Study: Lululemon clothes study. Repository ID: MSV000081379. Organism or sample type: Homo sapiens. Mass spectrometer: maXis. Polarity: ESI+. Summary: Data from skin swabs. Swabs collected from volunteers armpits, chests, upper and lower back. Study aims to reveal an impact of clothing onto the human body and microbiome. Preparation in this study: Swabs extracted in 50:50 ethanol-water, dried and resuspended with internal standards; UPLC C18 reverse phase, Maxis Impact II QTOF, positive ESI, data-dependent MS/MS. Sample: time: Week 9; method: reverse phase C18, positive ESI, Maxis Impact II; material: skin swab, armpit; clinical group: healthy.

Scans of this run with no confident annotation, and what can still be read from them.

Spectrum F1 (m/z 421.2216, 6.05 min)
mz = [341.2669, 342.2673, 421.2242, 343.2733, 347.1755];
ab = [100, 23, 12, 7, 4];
assignment = ["C18H38NaO4+", "", "C18H38NaO7S+ (precursor)", "", ""]
Assignment: [M+Na]+ of C18H38O7S; a weak lead is 2-[2-(2-dodecoxyethoxy)ethoxy]ethyl hydrogen sulfate, CCCCCCCCCCCCOCCOCCOCCOS(=O)(=O)O or something close to it. Likely class: Organic sulfuric acids and derivatives.
Candidates for C18H38O7S [M+Na]+, with the chance of each: 2-[2-(2-dodecoxyethoxy)ethoxy]ethyl hydrogen sulfate, CCCCCCCCCCCCOCCOCCOCCOS(=O)(=O)O 52%; something else 48%

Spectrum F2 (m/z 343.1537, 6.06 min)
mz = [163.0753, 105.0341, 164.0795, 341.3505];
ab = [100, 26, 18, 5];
assignment = ["C10H11O2+", "C7H5O+", "", ""]
Assignment: [M+H]+ of C20H22O5; a weak lead is Di(propylene glycol) dibenzoate, CC(COCC(C)OC(=O)c1ccccc1)OC(=O)c1ccccc1 or something close to it. This scan alone may not settle the call.
Candidates for C20H22O5 [M+H]+, with the chance of each: Di(propylene glycol) dibenzoate, CC(COCC(C)OC(=O)c1ccccc1)OC(=O)c1ccccc1 29%; 2-(2-benzoyloxypropoxy)propyl benzoate, CC(COC(=O)c1ccccc1)OCC(C)OC(=O)c1ccccc1 17%; 3-(3-benzoyloxypropoxy)propyl benzoate, O=C(OCCCOCCCOC(=O)c1ccccc1)c1ccccc1 7%; 3-(2-benzoyloxypropoxy)propyl benzoate, CC(COCCCOC(=O)c1ccccc1)OC(=O)c1ccccc1 5%; something else 42%

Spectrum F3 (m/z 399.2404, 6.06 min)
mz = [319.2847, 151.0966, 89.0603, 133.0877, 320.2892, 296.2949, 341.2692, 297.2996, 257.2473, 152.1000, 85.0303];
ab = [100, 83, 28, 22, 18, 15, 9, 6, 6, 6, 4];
assignment = ["C18H39O4+", "C6H15O4+", "C4H9O2+", "C6H13O3+", "", "", "", "", "C16H33O2+", "", "C4H5O2+"]
Assignment: [M+H]+ of C18H38O7S; a weak lead is 2-[2-(2-dodecoxyethoxy)ethoxy]ethyl hydrogen sulfate, CCCCCCCCCCCCOCCOCCOCCOS(=O)(=O)O or something close to it. Likely class: Organic sulfuric acids and derivatives.
Candidates for C18H38O7S [M+H]+, with the chance of each: 2-[2-(2-dodecoxyethoxy)ethoxy]ethyl hydrogen sulfate, CCCCCCCCCCCCOCCOCCOCCOS(=O)(=O)O 53%; something else 47%

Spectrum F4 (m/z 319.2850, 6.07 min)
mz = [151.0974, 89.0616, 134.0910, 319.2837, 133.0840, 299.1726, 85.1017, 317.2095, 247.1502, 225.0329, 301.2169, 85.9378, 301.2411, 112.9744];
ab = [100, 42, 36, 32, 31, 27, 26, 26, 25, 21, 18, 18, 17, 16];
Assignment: Ion formula probably C18H39O4+. Some main peaks are unassigned, so the spectrum may be mixed.

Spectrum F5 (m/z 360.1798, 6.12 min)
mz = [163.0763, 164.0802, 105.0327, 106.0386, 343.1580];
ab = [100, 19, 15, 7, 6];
assignment = ["C10H11O2+", "", "C7H5O+", "", "C20H23O5+"]
Assignment: Ion formula C20H26NO5+; adduct and structure open. This scan alone may not settle the call.

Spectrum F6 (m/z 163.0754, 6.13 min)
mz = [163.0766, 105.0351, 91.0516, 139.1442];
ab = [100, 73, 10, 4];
assignment = ["C10H11O2+ (precursor)", "C7H5O+", "", ""]
Assignment: Ion C10H11O2+, likely [M+H]+ of C10H10O2; structure open.
Candidates for C10H10O2 [M+H]+, with the chance of each: 3-methyl-2,4-benzodioxepine, CC1OC=c2ccccc2=CO1 30%; Allyl benzoate, C=CCOC(=O)c1ccccc1 11%; Benzoylacetone, CC(=O)CC(=O)c1ccccc1 10%; something else 49%

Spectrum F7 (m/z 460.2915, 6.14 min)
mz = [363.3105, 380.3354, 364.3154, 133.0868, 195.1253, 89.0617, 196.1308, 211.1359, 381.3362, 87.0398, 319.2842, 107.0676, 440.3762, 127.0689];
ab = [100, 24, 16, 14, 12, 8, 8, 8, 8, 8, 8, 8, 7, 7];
assignment = ["C20H43O5+", "", "", "C6H13O3+", "", "", "", "", "", "", "C18H39O4+", "", "", ""]
Assignment: [M+NH4]+ of C20H42O8S; a weak lead is CCCCCCCCCCCCOCCOCCOCCOCCOS(=O)(=O)O or something close to it. This scan alone may not settle the call.
Candidates for C20H42O8S [M+NH4]+, with the chance of each: CCCCCCCCCCCCOCCOCCOCCOCCOS(=O)(=O)O 57%; something else 43%

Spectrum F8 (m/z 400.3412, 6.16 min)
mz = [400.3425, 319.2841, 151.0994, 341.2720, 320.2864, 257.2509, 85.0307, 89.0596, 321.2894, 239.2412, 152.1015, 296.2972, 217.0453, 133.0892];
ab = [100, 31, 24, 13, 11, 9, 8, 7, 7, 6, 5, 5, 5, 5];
assignment = ["C23H46NO4+ (precursor)", "C18H39O4+", "", "C20H37O4+", "", "", "", "", "", "", "", "C19H38NO+", "", ""]
Assignment: Ion formula probably C23H46NO4+. Likely class: Fatty Acyls.

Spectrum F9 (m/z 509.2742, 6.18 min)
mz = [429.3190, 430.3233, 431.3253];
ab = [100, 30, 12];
assignment = ["C22H46NaO6+", "", ""]
Assignment: [M+Na]+ of C22H46O9S; a weak lead is C12-alkyl-5-ethoxy-sulfate, CCCCCCCCCCCCOCCOCCOCCOCCOCCOS(=O)(=O)O or something close to it. Likely class: Organic sulfuric acids and derivatives. Another ion of the same compound would help confirm this.

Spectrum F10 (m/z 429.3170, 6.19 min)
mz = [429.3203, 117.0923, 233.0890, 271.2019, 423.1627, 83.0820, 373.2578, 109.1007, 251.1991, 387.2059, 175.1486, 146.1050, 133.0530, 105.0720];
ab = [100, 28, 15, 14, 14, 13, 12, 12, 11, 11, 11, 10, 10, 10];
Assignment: Ion formula probably C22H46NaO6+. Another ion of the same compound would help confirm this.

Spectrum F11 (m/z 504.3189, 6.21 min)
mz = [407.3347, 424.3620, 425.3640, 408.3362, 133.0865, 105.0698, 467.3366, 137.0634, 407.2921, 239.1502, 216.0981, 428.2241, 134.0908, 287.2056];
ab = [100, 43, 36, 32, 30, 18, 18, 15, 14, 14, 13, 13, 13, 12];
assignment = ["C22H47O6+", "", "", "", "C6H13O3+", "C8H9+", "", "C5H13O2S+", "", "C10H23O6+", "", "", "", ""]
Assignment: [M+NH4]+ of C22H46O9S; a weak lead is C12-alkyl-5-ethoxy-sulfate, CCCCCCCCCCCCOCCOCCOCCOCCOCCOS(=O)(=O)O or something close to it. This scan alone may not settle the call.
Candidates for C22H46O9S [M+NH4]+, with the chance of each: C12-alkyl-5-ethoxy-sulfate, CCCCCCCCCCCCOCCOCCOCCOCCOCCOS(=O)(=O)O 57%; something else 43%

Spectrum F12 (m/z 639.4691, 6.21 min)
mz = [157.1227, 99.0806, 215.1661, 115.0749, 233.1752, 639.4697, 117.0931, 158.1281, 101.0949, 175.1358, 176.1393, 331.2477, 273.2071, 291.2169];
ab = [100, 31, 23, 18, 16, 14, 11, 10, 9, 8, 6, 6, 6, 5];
assignment = ["C9H17O2+", "C6H11O+", "C12H23O3+", "C6H11O2+", "C12H25O4+", "C33H67O11+ (precursor)", "", "", "C6H13O+", "", "", "C18H35O5+", "C15H29O4+", "C15H31O5+"]
Assignment: Ion C33H67O11+, likely [M+H]+ of C33H66O11; structure open.

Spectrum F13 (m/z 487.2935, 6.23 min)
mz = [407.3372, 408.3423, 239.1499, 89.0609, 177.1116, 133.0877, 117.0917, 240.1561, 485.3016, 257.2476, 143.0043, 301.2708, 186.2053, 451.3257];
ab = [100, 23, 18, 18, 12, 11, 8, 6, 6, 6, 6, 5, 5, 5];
assignment = ["C22H47O6+", "", "C10H23O6+", "C4H9O2+", "C8H17O4+", "C6H13O3+", "C6H13O2+", "", "", "C16H33O2+", "", "C18H37O3+", "", ""]
Assignment: Likely C12-alkyl-5-ethoxy-sulfate, CCCCCCCCCCCCOCCOCCOCCOCCOCCOS(=O)(=O)O or a close isomer (C22H46O9S, [M+H]+). This scan alone may not settle the call.
Candidates for C22H46O9S [M+H]+, with the chance of each: C12-alkyl-5-ethoxy-sulfate, CCCCCCCCCCCCOCCOCCOCCOCCOCCOS(=O)(=O)O 70%; something else 30%

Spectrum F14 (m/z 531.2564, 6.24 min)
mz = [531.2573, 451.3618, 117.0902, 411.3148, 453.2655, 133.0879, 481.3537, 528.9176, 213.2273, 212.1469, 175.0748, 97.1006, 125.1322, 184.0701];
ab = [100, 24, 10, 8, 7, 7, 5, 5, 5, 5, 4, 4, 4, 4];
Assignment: Low-mass fragments fit 125.1322 C9H17+, 97.1006 C7H13+. No confident formula. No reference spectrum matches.

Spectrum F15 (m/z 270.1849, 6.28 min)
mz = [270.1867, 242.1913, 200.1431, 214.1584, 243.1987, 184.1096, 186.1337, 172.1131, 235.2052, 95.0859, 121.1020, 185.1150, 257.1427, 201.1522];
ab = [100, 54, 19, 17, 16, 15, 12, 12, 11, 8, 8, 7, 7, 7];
assignment = ["C18H24NO+ (precursor)", "C17H24N+", "C14H18N+", "C15H20N+", "", "", "", "C12H14N+", "", "C7H11+", "C9H13+", "", "", ""]
Assignment: Ion C18H24NO+, likely [M+H]+ of C18H23NO; structure open.

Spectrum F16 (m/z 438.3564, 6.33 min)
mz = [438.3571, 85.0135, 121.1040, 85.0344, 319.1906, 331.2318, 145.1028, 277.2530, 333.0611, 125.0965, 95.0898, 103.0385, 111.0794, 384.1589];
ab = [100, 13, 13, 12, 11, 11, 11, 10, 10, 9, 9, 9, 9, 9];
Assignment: Ion formula probably C26H48NO4+. This scan alone may not settle the call.

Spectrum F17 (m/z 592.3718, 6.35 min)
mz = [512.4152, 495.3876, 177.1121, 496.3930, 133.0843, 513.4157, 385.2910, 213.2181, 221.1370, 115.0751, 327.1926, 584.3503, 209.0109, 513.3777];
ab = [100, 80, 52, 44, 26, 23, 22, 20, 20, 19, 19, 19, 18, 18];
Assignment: Ion formula probably C26H58NO11S+. This scan alone may not settle the call.

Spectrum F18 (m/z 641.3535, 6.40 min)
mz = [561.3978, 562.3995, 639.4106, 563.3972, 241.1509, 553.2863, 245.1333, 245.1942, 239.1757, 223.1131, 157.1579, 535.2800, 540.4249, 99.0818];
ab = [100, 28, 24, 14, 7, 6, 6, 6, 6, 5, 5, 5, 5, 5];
assignment = ["C28H58NaO9+", "", "", "", "", "", "", "C14H29OS+", "", "", "C10H21O+", "C22H47O12S+", "", "C6H11O+"]
Assignment: Ion C28H58NaO12S+, likely [M+Na]+ of C28H58O12S; structure open. Another ion of the same compound would help confirm this.

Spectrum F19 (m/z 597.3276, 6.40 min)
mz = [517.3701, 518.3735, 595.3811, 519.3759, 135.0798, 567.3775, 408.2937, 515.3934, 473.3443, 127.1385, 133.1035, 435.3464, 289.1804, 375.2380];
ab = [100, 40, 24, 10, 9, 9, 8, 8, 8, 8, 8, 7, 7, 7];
assignment = ["C26H54NaO8+", "", "", "", "", "", "", "", "C24H50NaO7+", "", "C7H17S+", "", "", "C17H36NaO7+"]
Assignment: [M+Na]+ of C26H54O11S; a weak lead is CCCCCCCCCCCCOCCOCCOCCOCCOCCOCCOCCOS(=O)(=O)O or something close to it. Likely class: Organic sulfuric acids and derivatives. This scan alone may not settle the call.
Candidates for C26H54O11S [M+Na]+, with the chance of each: CCCCCCCCCCCCOCCOCCOCCOCCOCCOCCOCCOS(=O)(=O)O 64%; something else 36%

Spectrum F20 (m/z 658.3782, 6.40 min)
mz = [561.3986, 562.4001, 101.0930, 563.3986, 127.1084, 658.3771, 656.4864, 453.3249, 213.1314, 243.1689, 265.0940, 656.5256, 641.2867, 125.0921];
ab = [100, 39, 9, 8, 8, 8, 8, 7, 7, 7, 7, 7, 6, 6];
assignment = ["C28H58NaO9+", "", "", "", "", "C28H61NNaO12S+ (precursor)", "", "", "C12H21OS+", "", "C10H17O8+", "", "", "C6H14NaO+"]
Assignment: Ion formula probably C28H61NNaO12S+. Another ion of the same compound would help confirm this.

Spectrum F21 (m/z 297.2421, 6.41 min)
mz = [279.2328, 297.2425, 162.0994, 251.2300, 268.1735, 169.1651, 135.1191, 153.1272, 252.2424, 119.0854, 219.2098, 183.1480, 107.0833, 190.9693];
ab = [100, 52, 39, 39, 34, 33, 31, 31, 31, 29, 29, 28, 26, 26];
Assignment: Ion formula C18H33O3+; adduct and structure open. Some main peaks are unassigned, so the spectrum may be mixed.

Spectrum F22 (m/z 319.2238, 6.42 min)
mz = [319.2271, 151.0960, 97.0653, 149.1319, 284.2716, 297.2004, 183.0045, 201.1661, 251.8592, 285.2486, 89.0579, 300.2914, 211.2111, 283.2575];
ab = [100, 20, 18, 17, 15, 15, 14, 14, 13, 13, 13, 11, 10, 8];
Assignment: Ion formula probably C20H31O3+. This scan alone may not settle the call.

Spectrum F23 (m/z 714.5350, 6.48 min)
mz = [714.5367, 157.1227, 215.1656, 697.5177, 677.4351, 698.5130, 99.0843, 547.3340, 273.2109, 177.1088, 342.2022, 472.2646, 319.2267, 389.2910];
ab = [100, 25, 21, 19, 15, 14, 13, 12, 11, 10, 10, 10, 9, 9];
assignment = ["C36H76NO12+ (precursor)", "C9H17O2+", "C12H23O3+", "C36H73O12+", "", "C35H72NO12+", "", "", "", "", "", "", "C20H31O3+", "C21H41O6+"]
Assignment: Ion formula probably C36H76NO12+. Another ion of the same compound would help confirm this.

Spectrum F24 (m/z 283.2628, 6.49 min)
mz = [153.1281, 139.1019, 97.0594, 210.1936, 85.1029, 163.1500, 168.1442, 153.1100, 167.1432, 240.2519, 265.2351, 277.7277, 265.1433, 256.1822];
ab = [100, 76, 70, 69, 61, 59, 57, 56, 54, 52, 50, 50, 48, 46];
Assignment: Ion formula probably C18H35O2+. Some main peaks are unassigned, so the spectrum may be mixed.

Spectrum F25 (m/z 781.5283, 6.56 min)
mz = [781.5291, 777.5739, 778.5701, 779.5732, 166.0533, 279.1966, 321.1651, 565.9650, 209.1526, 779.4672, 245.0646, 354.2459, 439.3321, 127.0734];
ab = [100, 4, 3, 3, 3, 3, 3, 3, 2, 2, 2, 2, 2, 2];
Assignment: Ion formula probably C38H78NaO14+. Another ion of the same compound would help confirm this.

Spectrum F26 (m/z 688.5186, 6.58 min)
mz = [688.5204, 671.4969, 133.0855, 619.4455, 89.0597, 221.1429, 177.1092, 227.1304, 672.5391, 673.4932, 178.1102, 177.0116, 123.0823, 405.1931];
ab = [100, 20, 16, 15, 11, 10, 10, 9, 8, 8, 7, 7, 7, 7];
assignment = ["C34H74NO12+ (precursor)", "C34H71O12+", "C6H13O3+", "", "C4H9O2+", "", "", "", "", "", "", "", "C8H11O+", "C15H33O12+"]
Assignment: Ion formula probably C34H74NO12+. This scan alone may not settle the call.

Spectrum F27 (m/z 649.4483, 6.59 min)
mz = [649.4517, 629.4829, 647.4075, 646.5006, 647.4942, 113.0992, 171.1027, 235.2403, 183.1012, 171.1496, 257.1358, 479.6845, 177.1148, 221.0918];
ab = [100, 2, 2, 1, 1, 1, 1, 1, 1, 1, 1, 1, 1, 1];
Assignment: Ion formula probably C32H66NaO11+. Another ion of the same compound would help confirm this.

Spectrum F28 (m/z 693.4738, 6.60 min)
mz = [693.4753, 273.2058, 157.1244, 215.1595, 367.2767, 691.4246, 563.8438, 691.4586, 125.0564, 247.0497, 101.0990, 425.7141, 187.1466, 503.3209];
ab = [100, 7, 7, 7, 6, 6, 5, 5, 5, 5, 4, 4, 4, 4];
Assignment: Ion formula probably C34H70NaO12+. Another ion of the same compound would help confirm this.

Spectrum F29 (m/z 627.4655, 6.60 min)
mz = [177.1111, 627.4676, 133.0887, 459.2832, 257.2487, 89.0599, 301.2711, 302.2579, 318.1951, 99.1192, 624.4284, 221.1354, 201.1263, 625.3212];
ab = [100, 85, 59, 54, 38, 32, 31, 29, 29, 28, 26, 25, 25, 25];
assignment = ["C8H17O4+", "C32H67O11+ (precursor)", "", "C20H43O11+", "C16H33O2+", "C4H9O2+", "C18H37O3+", "", "", "", "", "", "C14H17O+", ""]
Assignment: Ion formula probably C32H67O11+.
Candidates for C32H66O11 [M+H]+, with the chance of each: CCCCCCCCCCCCOCCOCCOCCOCCOCCOCCOCCOCCOCCOCCO 38%; CC(C)CC(C)CC(CC(C)C)OCCOCCOCCOCCOCCOCCOCCOCCOCCOCCO 5%; CC(C)CC(C)CC(CC(C)C)OOCCOCCOCCOCCOCCCCOCCOCCOCCOCCO 5%; CCCCCCOCCOCCOCCOCCOCCOCCOCCOCCOCCOCCOCCCCCC 3%; something else 49%
